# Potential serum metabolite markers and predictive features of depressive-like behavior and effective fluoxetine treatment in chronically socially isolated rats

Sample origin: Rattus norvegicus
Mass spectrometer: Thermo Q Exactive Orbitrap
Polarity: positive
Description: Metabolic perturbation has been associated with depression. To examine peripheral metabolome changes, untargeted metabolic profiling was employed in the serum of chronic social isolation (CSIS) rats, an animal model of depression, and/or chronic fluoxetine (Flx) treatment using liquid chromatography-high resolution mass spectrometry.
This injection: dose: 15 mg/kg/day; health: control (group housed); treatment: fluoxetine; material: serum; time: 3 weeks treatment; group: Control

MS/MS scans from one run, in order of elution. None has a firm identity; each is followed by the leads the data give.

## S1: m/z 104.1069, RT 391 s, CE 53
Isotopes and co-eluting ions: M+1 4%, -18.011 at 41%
58.0656 ... 22% C3H8N+ (C2H6O lost)
59.0734 ... 4%
60.0813 ... 42% C3H10N+ (C2H4O lost)
91.9503 ... 6%
91.9554 ... 3%
100.0716 ... 3%
104.1073 ... 100% C5H14NO+ precursor
What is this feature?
Tentatively Choline, C[N+](C)(C)CCO or a related isomer (C5H14NO, [M]+). Confidence 0.61.
Chance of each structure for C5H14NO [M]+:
- Choline, C[N+](C)(C)CCO: 0.46
- something else: 0.54

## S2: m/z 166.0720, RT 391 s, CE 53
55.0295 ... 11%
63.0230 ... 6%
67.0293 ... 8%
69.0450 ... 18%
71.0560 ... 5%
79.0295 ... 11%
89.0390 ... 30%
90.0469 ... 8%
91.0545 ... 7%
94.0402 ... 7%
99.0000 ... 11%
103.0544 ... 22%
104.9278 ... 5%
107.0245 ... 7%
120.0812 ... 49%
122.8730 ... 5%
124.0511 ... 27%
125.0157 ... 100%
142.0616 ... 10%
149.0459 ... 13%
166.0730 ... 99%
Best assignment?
Ion C6H8N5O+, likely [M+H]+ of C6H7N5O; structure open. Much of the strong signal is not assigned to this ion. The spectrum may be mixed.

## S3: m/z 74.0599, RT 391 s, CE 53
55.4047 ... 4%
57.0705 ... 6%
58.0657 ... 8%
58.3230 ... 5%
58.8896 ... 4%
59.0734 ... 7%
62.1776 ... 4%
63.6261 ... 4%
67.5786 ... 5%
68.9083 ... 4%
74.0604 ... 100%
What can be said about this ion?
The ion is C3H8NO+. The spectrum may be mixed.

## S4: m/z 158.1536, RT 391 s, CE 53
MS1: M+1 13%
51.9309 ... 9%
55.0547 ... 33% C4H7+
56.0496 ... 9% C3H6N+
79.0546 ... 17% C6H7+ (C3H13NO lost)
81.0703 ... 31% C6H9+ (C3H11NO lost)
91.9522 ... 15%
98.0969 ... 69% C6H12N+ (C3H8O lost)
127.1488 ... 13%
140.1439 ... 33% C9H18N+ (H2O lost)
143.9681 ... 11%
158.1543 ... 100% C9H20NO+ precursor
Identity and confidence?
Tentatively Pinidinol, CC(O)CC1CCCC(C)N1 (C9H19NO, [M+H]+). Likely class: Piperidines. Confidence 0.65.
Chance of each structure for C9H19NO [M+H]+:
- Pinidinol, CC(O)CC1CCCC(C)N1: 0.65
- 1-(azepan-2-yl)propan-2-ol, CC(O)CC1CCCCCN1: 0.04
- 1-[(2R,6R)-6-methylpiperidin-2-yl]propan-1-ol, CCC(O)C1CCCC(C)N1: 0.04
- something else: 0.27

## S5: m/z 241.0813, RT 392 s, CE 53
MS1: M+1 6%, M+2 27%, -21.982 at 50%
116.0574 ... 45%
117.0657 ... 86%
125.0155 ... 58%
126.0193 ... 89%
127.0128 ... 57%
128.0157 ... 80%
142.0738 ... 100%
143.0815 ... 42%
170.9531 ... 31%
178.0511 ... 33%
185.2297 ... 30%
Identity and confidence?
The ion is C12H15ClNO2+. The selected precursor is its M+1 isotope peak.

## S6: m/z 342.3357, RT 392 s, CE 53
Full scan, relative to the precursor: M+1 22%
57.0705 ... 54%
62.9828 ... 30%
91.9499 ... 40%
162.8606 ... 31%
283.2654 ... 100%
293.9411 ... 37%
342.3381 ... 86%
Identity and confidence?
The ion is C21H44NO2+. This scan alone may not settle the call.

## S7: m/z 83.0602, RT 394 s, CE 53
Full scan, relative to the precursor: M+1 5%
56.0500 ... 100% C3H6N+ (HCN lost)
57.0883 ... 20%
58.1063 ... 17%
59.3037 ... 17%
69.8832 ... 20%
77.4828 ... 18%
What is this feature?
Ion C4H7N2+, likely [M+H]+ of C4H6N2; structure open. Confidence 0.77.
Chance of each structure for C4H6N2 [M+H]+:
- Fomepizole, Cc1cn[nH]c1: 0.41
- 1-Methylimidazole, Cn1ccnc1: 0.12
- 4-methylimidazole, Cc1cnc[nH]1: 0.05
- something else: 0.42

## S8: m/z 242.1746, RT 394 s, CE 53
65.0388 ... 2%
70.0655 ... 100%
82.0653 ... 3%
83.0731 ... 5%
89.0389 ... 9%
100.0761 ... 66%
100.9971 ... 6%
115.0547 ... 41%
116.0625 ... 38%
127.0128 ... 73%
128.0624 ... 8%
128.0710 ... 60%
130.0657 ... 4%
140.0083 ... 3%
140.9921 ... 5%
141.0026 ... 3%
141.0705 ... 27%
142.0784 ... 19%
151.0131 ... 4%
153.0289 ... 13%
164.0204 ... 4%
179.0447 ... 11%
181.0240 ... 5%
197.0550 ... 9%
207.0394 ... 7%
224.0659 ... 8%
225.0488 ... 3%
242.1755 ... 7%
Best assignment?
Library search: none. No formula scored well. The spectrum may be mixed.

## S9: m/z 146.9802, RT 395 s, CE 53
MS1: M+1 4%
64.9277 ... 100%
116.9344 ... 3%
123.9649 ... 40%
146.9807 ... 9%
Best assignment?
Likely inorganic or metal-containing ion. This scan alone may not settle the call. Confidence 0.78.

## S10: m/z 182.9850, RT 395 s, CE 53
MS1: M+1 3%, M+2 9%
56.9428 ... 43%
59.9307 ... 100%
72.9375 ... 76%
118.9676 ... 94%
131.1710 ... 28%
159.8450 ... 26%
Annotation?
Likely inorganic or metal-containing ion. Confidence 0.80.

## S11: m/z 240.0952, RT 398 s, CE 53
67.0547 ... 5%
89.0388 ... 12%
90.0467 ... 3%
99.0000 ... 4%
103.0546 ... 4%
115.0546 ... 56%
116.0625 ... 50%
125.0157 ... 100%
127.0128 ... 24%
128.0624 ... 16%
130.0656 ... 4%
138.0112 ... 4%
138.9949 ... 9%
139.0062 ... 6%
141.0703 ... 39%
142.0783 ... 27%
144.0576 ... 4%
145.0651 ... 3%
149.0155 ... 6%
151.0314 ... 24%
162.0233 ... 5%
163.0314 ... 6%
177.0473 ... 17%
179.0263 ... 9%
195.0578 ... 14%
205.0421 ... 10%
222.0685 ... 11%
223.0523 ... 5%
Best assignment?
Tentatively Ketamine, CNC1(c2ccccc2Cl)CCCCC1=O (C13H16ClNO, [M+H]+). The selected precursor is its M+2 isotope peak. Confidence 0.51. The spectrum may be mixed.

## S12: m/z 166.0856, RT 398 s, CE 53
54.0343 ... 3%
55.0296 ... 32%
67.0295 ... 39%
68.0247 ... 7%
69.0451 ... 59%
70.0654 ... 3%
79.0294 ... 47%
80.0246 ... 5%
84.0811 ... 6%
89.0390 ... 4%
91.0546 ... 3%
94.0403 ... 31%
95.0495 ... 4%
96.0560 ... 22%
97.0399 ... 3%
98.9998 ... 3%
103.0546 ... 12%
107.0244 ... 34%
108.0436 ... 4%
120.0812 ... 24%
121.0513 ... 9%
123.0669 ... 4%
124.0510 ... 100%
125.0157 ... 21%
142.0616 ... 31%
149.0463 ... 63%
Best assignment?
Tentative composition C9H12NO2+. The spectrum may be mixed.

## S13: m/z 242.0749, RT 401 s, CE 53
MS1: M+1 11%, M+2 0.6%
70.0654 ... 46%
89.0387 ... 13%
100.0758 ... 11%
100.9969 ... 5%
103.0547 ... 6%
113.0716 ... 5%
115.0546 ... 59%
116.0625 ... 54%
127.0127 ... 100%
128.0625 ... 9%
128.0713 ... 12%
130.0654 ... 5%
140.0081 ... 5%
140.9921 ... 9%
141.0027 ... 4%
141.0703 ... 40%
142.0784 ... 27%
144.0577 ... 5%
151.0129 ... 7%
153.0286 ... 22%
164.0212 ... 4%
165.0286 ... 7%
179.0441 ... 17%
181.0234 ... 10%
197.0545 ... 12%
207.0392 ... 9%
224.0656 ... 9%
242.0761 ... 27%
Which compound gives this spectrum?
Ion C12H15ClNO2+, likely [M+H]+ of C12H14ClNO2; structure open. The selected precursor is its M+2 isotope peak. Confidence 0.88.

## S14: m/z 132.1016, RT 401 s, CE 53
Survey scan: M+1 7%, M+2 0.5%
56.0450 ... 2%
69.0702 ... 9% C5H9+ (CH5NO2 lost)
86.0967 ... 100% C5H12N+ (CH2O2 lost)
91.9521 ... 2%
104.9261 ... 3%
Identity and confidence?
Ion C6H14NO2+, likely [M+H]+ of C6H13NO2; structure open. Confidence 0.82.
Chance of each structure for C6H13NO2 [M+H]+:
- Leucine, CC(C)CC(N)C(=O)O: 0.34
- Norleucine, CCCCC(N)C(=O)O: 0.05
- Isoleucine, CCC(C)C(N)C(=O)O: 0.04
- something else: 0.57

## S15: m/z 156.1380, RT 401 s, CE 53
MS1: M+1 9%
55.0548 ... 4%
58.0656 ... 100% C3H8N+ (C6H10O lost)
83.0494 ... 5% C5H7O+ (C4H11N lost)
156.1389 ... 8% C9H18NO+ precursor
Annotation?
[M+H]+ of C9H17NO, probably Triacetonamine, CC1(C)CC(=O)CC(C)(C)N1. Likely class: Piperidines. Confidence 0.86.
Chance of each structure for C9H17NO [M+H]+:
- Triacetonamine, CC1(C)CC(=O)CC(C)(C)N1: 0.86
- something else: 0.14

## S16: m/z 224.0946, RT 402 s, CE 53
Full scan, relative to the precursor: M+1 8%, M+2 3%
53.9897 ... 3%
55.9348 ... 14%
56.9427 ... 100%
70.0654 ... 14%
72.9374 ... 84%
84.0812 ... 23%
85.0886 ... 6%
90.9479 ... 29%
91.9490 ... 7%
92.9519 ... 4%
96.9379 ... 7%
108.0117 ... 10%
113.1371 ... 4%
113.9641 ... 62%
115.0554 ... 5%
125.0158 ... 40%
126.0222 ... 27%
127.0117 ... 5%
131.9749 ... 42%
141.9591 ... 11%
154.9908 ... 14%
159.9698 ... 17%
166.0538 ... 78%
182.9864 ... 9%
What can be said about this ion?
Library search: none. No formula scored well.

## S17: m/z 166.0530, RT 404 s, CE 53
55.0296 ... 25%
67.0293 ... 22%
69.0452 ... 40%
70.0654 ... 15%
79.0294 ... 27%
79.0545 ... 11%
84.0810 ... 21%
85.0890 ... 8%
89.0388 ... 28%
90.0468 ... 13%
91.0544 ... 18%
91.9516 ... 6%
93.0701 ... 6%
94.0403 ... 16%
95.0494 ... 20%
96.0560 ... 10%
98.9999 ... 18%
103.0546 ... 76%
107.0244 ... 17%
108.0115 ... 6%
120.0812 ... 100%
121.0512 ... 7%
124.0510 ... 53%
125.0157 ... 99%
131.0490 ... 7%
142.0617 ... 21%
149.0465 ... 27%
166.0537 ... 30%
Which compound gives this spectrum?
The ion is C5H12NO3S+. This ion alone may not settle the call. Much of the strong signal is not assigned to this ion. The spectrum may be mixed.

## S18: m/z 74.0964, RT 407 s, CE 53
56.0500 ... 4%
57.0703 ... 4% C4H9+ (NH3 lost)
58.0656 ... 21% C3H8N+ (CH4 lost)
59.0734 ... 11%
74.0967 ... 100% C4H12N+ precursor
Which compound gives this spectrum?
The ion is C4H12N+. Likely class: Organonitrogen compounds. Confidence 1.00. The spectrum may be mixed.
Chance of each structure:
- Tetramethylammonium, C[N+](C)(C)C as [M]+: 0.30
- N,N-Dimethylethylamine, CCN(C)C as [M+H]+: 0.09
- something else: 0.61

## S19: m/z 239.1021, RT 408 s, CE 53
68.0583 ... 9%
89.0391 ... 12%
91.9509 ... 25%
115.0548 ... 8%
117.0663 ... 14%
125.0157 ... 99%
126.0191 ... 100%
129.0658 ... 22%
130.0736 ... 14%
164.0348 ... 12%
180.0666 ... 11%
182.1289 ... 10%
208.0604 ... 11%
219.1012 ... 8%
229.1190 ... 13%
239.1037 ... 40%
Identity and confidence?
The ion is C13H17ClNO+. The selected precursor is its M+1 isotope peak.
